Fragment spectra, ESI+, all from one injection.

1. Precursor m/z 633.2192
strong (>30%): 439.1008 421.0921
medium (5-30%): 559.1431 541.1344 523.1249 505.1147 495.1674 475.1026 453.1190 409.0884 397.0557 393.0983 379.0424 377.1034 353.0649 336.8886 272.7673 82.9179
Ion formula probably C29H38NaO14+. Another ion of the same compound would help confirm this. RT 5.6 min.

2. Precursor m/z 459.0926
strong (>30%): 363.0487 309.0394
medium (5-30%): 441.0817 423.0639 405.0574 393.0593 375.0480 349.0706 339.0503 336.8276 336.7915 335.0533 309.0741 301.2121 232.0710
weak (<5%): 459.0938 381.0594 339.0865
Likely formula C22H18O11 ([M+H]+, ion C22H19O11+). Estimated probability 0.77. RT 5.0 min.
Peak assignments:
459.0938: C22H19O11+ precursor
441.0817: C22H17O10+ (H2O lost)
393.0593: C21H13O8+ (CH6O3 lost)
363.0487: C20H11O7+ (C2H8O4 lost)
349.0706: C20H13O6+
339.0865: C19H15O6+
339.0503: C18H11O7+
309.0394: C17H9O6+

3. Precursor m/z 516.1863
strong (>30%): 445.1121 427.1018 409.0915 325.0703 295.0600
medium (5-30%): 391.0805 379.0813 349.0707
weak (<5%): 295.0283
Ion formula probably C24H31NNaO10+. Another ion of the same compound would help confirm this. Estimated probability 0.71. RT 4.3 min.
Peak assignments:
445.1121: C20H22NaO10+ (C4H9N lost)
427.1018: C20H20NaO9+ (C4H11NO lost)
379.0813: C21H15O7+
325.0703: C16H14NaO6+

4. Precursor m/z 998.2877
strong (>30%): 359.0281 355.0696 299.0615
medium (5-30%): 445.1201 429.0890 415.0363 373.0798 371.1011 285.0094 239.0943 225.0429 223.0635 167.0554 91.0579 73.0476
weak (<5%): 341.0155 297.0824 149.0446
Likely siloxane background ion. Estimated probability 0.95. RT 8.2 min.

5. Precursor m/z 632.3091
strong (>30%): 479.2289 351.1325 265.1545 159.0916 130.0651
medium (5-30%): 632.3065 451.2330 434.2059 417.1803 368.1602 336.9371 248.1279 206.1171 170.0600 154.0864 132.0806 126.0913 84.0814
Ion formula probably C34H42N5O7+. Likely class: Carboxylic acids and derivatives. Estimated probability 0.81. RT 6.5 min.
Peak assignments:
632.3065: C34H42N5O7+ precursor
479.2289: C26H31N4O5+
451.2330: C25H31N4O4+
417.1803: C25H25N2O4+
368.1602: C20H22N3O4+
265.1545: C14H21N2O3+
248.1279: C14H18NO3+
206.1171: C12H16NO2+
170.0600: C11H8NO+
159.0916: C10H11N2+
154.0864: C8H12NO2+
132.0806: C9H10N+
130.0651: C9H8N+
126.0913: C7H12NO+
84.0814: C5H10N+

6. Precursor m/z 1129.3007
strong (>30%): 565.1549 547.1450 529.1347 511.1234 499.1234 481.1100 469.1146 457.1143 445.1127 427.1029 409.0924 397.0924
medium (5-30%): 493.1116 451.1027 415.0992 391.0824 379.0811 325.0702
Composition C52H57O28+; not identified further. Likely class: Flavonoids. Estimated probability 1.00. RT 4.0 min.
Peak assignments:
511.1234: C26H23O11+
499.1234: C25H23O11+
493.1116: C26H21O10+
481.1100: C32H17O5+
469.1146: C24H21O10+
457.1143: C23H21O10+
451.1027: C24H19O9+
445.1127: C22H21O10+
427.1029: C22H19O9+
409.0924: C22H17O8+
397.0924: C21H17O8+
391.0824: C22H15O7+
379.0811: C21H15O7+
325.0702: C18H13O6+

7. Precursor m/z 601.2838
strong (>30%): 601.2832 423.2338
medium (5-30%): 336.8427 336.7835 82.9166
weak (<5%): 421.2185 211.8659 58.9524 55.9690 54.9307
Likely formula C27H46O13 ([M+Na]+, ion C27H46NaO13+). A better scan would help confirm this. Estimated probability 0.93. RT 4.8 min.
Chance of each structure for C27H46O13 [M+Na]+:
CC(=CCOC1OC(CO)C(O)C(O)C1O)CCC=C(C)C(O)CC=C(C)COC1OC(CO)C(O)C(O)C1O (in silico): 0.12
none of these: 0.88
Peak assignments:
601.2832: C27H46NaO13+ precursor
423.2338: C21H36NaO7+
421.2185: C21H34NaO7+

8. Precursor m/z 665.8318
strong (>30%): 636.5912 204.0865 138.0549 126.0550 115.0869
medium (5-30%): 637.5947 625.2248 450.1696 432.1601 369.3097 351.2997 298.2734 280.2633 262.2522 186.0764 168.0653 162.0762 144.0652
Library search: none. Formula: undetermined. Fragments with one fitting formula: 144.0652 C6H10NO3+, 126.0550 C6H8NO2+, 115.0869 C5H11N2O+. RT 8.5 min.

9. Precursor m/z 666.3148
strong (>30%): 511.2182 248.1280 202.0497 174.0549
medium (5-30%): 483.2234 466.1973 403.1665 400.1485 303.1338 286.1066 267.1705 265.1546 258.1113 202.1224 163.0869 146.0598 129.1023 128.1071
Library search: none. Formula: undetermined. Fragments with one fitting formula: 129.1023 C6H13N2O+, 128.1071 C7H14NO+. RT 6.2 min.

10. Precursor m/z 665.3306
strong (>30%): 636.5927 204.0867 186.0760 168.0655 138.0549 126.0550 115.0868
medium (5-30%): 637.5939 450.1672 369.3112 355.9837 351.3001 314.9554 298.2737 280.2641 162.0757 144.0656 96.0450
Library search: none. Formula: undetermined. Fragments with one fitting formula: 144.0656 C6H10NO3+, 126.0550 C6H8NO2+, 115.0868 C5H11N2O+, 96.0450 C5H6NO+. RT 8.5 min.

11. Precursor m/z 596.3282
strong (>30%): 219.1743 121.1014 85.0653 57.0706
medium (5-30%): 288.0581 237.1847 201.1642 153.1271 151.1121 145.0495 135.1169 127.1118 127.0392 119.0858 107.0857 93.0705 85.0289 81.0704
Ion formula probably C27H50NO13+. Estimated probability 0.79. RT 4.8 min.
Peak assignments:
237.1847: C15H25O2+
219.1743: C15H23O+
201.1642: C15H21+
153.1271: C10H17O+
151.1121: C10H15O+
145.0495: C6H9O4+
135.1169: C10H15+
127.1118: C8H15O+
127.0392: C6H7O3+
121.1014: C9H13+
119.0858: C9H11+
107.0857: C8H11+
93.0705: C7H9+
85.0653: C5H9O+
85.0289: C4H5O2+
81.0704: C6H9+
57.0706: C4H9+

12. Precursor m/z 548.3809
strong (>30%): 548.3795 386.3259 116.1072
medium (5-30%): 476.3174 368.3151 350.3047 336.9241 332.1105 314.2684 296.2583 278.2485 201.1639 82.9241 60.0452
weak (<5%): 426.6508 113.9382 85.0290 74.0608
Ion formula probably C28H54NO9+. Estimated probability 0.84. RT 5.7 min.
Peak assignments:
548.3795: C28H54NO9+ precursor
386.3259: C22H44NO4+
368.3151: C22H42NO3+
350.3047: C22H40NO2+
314.2684: C18H36NO3+
296.2583: C18H34NO2+
278.2485: C18H32NO+
201.1639: C15H21+
116.1072: C6H14NO+
60.0452: C2H6NO+

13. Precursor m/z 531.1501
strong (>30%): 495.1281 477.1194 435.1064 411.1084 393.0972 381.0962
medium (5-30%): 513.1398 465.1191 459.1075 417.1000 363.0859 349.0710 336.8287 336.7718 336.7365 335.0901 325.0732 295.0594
Likely formula C26H26O12 ([M+H]+, ion C26H27O12+). Estimated probability 0.81. RT 4.7 min.
Peak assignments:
513.1398: C26H25O11+ (H2O lost)
495.1281: C26H23O10+ (2 H2O lost)
477.1194: C26H21O9+ (3 H2O lost)
465.1191: C25H21O9+ (CH6O3 lost)
459.1075: C26H19O8+ (H8O4 lost)
435.1064: C24H19O8+ (C2H8O4 lost)
411.1084: C22H19O8+
393.0972: C22H17O7+
381.0962: C21H17O7+
363.0859: C21H15O6+
349.0710: C20H13O6+
335.0901: C20H15O5+
295.0594: C17H11O5+

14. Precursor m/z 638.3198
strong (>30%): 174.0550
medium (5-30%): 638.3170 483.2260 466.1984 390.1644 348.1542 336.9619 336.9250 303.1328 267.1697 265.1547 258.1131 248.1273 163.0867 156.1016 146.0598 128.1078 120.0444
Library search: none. Formula: undetermined. Fragments with one fitting formula: 128.1078 C7H14NO+. RT 6.4 min.

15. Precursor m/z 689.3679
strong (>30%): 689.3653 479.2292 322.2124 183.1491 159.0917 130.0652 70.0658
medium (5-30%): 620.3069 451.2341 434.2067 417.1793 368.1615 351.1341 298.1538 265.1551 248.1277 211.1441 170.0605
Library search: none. Formula: undetermined. Fragments with one fitting formula: 159.0917 C10H11N2+, 130.0652 C9H8N+, 70.0658 C4H8N+. Possible markers: 159.0917 (tryptophan immonium), 130.0652 (indole methylene), 70.0658 (proline immonium). RT 5.3 min.

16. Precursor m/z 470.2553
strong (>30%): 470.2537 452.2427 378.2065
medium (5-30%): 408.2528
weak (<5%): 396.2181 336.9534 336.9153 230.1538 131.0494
Ion formula probably C27H36NO6+. A better scan would help confirm this. Estimated probability 0.61. RT 5.6 min.
Peak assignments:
470.2537: C27H36NO6+ precursor
452.2427: C27H34NO5+ (H2O lost)
408.2528: C26H34NO3+ (CH2O3 lost)
396.2181: C24H30NO4+ (C3H6O2 lost)
378.2065: C24H28NO3+ (C3H8O3 lost)
230.1538: C15H20NO+
131.0494: C9H7O+

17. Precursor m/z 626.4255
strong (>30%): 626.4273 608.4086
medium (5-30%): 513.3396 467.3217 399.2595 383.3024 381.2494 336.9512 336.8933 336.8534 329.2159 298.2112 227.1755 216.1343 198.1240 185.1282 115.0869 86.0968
Likely formula C30H55N7O7 ([M+H]+, ion C30H56N7O7+). Likely class: Carboxylic acids and derivatives. Estimated probability 0.89. RT 5.3 min.
Peak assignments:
626.4273: C30H56N7O7+ precursor
513.3396: C24H45N6O6+
399.2595: C19H35N4O5+
383.3024: C20H39N4O3+
381.2494: C19H33N4O4+
329.2159: C10H29N6O6+
227.1755: C12H23N2O2+
216.1343: C9H18N3O3+
198.1240: C9H16N3O2+
185.1282: C9H17N2O2+
115.0869: C5H11N2O+
86.0968: C5H12N+

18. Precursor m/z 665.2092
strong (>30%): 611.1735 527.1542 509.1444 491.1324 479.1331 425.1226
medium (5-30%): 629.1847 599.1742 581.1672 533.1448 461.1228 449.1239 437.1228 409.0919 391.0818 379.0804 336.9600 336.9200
Likely formula C31H36O16 ([M+H]+, ion C31H37O16+). Much of the strong signal is not assigned to this ion. RT 5.8 min.

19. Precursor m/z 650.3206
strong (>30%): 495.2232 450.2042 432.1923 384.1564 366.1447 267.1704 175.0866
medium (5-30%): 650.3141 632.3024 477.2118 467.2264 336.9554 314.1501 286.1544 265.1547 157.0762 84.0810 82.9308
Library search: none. Formula: undetermined. Fragments with one fitting formula: 157.0762 C10H9N2+, 84.0810 C5H10N+. RT 6.0 min.

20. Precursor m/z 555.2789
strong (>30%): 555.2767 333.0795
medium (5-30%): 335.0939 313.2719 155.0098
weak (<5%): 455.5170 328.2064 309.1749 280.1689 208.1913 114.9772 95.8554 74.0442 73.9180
Likely formula C26H44O11 ([M+Na]+, ion C26H44NaO11+). A better scan would help confirm this. Estimated probability 0.89. RT 6.0 min.
Peak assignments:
555.2767: C26H44NaO11+ precursor
335.0939: C11H20NaO10+
333.0795: C11H18NaO10+

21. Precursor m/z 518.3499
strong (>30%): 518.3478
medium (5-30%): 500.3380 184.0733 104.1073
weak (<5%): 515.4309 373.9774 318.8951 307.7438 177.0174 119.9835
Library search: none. Formula candidates: C30H48NO6+ (score 0.60, explains 68%). Under C30H48NO6+: assigned ions: 500.3380 C30H46NO5+, 104.1073 C5H14NO+. Neutral losses: H2O to 500.3380. RT 6.7 min.

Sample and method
Organism: Glycine max
Mass spectrometer: Orbitrap Fusion
Sample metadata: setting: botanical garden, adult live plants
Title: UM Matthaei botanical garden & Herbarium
